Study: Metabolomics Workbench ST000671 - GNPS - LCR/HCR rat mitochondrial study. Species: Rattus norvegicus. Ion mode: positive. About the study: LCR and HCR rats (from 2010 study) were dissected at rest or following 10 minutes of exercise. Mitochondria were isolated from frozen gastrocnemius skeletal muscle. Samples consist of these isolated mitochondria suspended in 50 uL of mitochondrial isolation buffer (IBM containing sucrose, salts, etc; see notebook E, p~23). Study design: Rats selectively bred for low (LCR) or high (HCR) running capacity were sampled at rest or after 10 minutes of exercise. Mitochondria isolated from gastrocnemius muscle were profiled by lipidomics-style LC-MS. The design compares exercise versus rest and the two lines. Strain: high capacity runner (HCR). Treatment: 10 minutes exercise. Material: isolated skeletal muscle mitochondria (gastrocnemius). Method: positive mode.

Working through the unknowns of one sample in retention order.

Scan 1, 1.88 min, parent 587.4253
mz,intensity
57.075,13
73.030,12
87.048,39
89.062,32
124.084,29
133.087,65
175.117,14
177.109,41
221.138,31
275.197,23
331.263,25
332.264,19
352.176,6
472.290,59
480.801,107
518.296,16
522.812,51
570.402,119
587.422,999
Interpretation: Losses from the precursor: NH3 to 570.402. Fragments with one fitting formula: 133.087 C6H13O3+. Often a marker: 133.087 (polyethylene glycol unit); isomers are possible. No formula scored well. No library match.

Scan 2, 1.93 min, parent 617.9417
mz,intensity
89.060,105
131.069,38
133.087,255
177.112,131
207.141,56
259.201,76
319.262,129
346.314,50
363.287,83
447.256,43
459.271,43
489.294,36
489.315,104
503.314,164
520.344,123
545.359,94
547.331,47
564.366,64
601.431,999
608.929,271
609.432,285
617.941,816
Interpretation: Fragments with one fitting formula: 133.087 C6H13O3+, 89.060 C4H9O2+. Often a marker: 133.087 (polyethylene glycol unit); isomers are possible. No formula scored well. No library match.

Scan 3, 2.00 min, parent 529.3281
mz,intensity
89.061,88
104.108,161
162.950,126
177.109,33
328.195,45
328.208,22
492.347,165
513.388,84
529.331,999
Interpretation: Fragments with one fitting formula: 104.108 C5H14NO+, 89.061 C4H9O2+. Often a marker: 104.108 (choline), 89.061 (polyethylene glycol unit); isomers are possible. No formula scored well. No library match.

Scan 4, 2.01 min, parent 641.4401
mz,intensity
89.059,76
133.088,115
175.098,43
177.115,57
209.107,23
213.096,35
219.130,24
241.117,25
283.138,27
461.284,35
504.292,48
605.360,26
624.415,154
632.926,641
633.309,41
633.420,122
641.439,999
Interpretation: Losses from the precursor: NH3 to 624.415. Fragments with one fitting formula: 89.059 C4H9O2+. No formula scored well. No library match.

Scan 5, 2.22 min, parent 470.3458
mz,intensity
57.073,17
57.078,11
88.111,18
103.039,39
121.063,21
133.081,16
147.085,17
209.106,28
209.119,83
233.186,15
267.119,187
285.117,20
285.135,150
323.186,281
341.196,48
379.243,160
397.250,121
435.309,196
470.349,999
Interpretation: Losses from the precursor: H2O + NH3 to 435.309. Fragments with one fitting formula: 103.039 C4H7O3+. No formula scored well. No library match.

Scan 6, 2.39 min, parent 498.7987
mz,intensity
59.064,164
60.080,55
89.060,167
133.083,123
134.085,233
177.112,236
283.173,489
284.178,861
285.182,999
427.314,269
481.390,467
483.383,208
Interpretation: Fragments with one fitting formula: 89.060 C4H9O2+, 60.080 C3H10N+. Often a marker: 89.060 (polyethylene glycol unit); isomers are possible. No formula scored well. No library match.

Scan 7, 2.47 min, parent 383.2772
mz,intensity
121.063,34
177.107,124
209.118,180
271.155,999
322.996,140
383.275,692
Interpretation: Candidate ion formulas, none certain: C22H39O5+ 0.26. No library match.

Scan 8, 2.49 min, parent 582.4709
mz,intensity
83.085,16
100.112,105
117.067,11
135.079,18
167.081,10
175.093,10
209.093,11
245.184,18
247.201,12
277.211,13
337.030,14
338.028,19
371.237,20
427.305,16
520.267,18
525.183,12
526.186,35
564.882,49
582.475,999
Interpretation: Fragments with one fitting formula: 100.112 C6H14N+, 83.085 C6H11+. No formula scored well. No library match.

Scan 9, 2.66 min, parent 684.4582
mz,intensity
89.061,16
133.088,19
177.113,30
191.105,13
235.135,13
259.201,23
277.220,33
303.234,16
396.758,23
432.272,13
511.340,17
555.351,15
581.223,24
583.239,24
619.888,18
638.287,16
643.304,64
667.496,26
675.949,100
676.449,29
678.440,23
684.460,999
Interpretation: Ion formula probably C37H67NO8P+.

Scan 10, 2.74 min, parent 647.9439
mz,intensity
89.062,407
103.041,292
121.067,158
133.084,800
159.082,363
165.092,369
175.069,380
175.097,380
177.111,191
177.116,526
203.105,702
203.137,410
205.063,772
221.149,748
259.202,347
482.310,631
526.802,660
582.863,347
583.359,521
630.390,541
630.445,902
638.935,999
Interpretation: No formula scored well. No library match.

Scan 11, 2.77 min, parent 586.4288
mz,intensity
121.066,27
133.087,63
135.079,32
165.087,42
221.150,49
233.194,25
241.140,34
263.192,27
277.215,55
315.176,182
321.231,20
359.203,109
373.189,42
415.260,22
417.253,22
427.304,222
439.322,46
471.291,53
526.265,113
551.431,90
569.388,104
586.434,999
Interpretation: Fragments with one fitting formula: 133.087 C6H13O3+. Often a marker: 133.087 (polyethylene glycol unit); isomers are possible. No formula scored well. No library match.

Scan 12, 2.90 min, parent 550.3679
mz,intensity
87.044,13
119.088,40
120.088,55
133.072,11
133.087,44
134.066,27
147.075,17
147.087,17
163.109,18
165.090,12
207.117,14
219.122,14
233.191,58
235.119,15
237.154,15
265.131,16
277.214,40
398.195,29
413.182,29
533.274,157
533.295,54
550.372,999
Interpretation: Fragments with one fitting formula: 133.087 C6H13O3+, 87.044 C4H7O2+. Often a marker: 133.087 (polyethylene glycol unit); isomers are possible. No formula scored well. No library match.

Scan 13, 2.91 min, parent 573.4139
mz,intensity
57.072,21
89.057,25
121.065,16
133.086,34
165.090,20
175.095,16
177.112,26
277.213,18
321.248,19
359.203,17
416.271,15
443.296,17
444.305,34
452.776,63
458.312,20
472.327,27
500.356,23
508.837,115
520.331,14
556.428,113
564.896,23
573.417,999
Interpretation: Fragments with one fitting formula: 121.065 C8H9O+. No formula scored well. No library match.

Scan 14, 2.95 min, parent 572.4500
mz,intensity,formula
89.061,16,
121.065,20,C8H9O+
133.085,31,
147.079,14,
165.092,26,C10H13O2+
177.113,21,
209.117,21,C12H17O3+
221.144,19,
249.184,14,C16H25O2+
263.201,16,C17H27O2+
271.148,16,
277.212,15,
359.208,152,C18H31O7+
361.307,31,
415.272,45,C22H39O7+
429.281,13,
443.299,114,C24H43O7+
457.315,151,C25H45O7+
471.334,80,C26H47O7+
499.362,49,C28H51O7+ loss of C4H11N
555.422,280,
572.453,999,C32H62NO7+ precursor
Interpretation: C32H62NO7+; most likely C32H58O7 as [M+NH4]+. No structure assigned. Class: Benzene and substituted derivatives.
Structure candidates for C32H58O7 [M+NH4]+, most likely first: CCCCCCOCCOCCOCCOCCOCCOCCOc1ccc(C(C)(C)CC(C)(C)C)cc1 (in silico), p=0.18; other, p=0.82

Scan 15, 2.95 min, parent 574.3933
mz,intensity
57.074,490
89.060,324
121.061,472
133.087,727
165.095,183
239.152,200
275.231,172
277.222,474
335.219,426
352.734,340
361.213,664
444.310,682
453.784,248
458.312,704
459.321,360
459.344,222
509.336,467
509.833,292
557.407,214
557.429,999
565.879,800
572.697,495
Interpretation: Fragments with one fitting formula: 133.087 C6H13O3+, 89.060 C4H9O2+. Often a marker: 133.087 (polyethylene glycol unit), 89.060 (polyethylene glycol unit); isomers are possible. No formula scored well. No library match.

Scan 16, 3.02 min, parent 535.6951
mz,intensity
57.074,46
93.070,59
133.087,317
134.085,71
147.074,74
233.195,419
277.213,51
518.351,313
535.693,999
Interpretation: Fragments with one fitting formula: 133.087 C6H13O3+, 93.070 C7H9+. Often a marker: 133.087 (polyethylene glycol unit); isomers are possible. No formula scored well. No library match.

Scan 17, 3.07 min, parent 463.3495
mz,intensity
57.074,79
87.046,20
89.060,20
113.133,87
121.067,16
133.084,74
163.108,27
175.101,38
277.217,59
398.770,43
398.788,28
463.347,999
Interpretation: Fragments with one fitting formula: 163.108 C6H15N2O3+, 113.133 C8H17+, 89.060 C4H9O2+. Often a marker: 89.060 (polyethylene glycol unit); isomers are possible. No formula scored well. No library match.

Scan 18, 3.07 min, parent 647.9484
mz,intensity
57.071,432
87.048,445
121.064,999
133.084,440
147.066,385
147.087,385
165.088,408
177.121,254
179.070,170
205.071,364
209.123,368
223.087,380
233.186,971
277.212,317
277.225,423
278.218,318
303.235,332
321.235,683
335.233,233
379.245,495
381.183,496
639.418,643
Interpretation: Fragments with one fitting formula: 57.071 C4H9+. No formula scored well. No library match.

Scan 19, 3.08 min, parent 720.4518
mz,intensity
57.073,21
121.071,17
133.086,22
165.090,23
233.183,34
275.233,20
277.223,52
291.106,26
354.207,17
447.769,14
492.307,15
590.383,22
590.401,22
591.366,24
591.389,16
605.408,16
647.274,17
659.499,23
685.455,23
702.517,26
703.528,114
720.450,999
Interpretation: No formula scored well. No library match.

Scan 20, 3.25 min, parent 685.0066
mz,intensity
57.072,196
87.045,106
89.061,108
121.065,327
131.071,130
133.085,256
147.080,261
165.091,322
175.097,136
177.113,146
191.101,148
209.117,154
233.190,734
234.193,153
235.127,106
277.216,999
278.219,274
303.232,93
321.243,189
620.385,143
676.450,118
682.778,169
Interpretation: Fragments with one fitting formula: 89.061 C4H9O2+, 87.045 C4H7O2+. No formula scored well. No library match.

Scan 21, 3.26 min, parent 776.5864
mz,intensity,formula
89.061,19,
133.086,67,
165.091,17,
177.113,56,
209.117,15,
221.139,23,
233.191,14,
259.206,26,C18H27O+
261.221,14,
265.164,18,C12H25O6+
277.216,69,C18H29O2+
309.191,17,
321.243,29,C20H33O3+
389.341,90,C26H45O2+
433.368,14,
535.310,75,C26H47O11+
559.382,18,C30H55O9+
603.410,25,C32H59O10+
647.435,436,C34H63O11+
759.560,395,C42H79O11+ loss of NH3
774.111,24,
776.586,999,C42H82NO11+ precursor
Interpretation: Ion formula probably C42H82NO11+.
Structure candidates for C42H78O11 [M+NH4]+, most likely first: CC(C)(C)CC(C)(C)c1ccc(OCCOCCOCCOCCOCCOCCOCCOCCOCCOCCO)c(C(C)(C)CC(C)(C)C)c1 (in silico), p=0.17; other, p=0.83

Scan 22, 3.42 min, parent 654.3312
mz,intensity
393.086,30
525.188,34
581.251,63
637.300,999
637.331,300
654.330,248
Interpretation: Ion formula probably C33H54NO8P2+. The call may need more than this one scan.
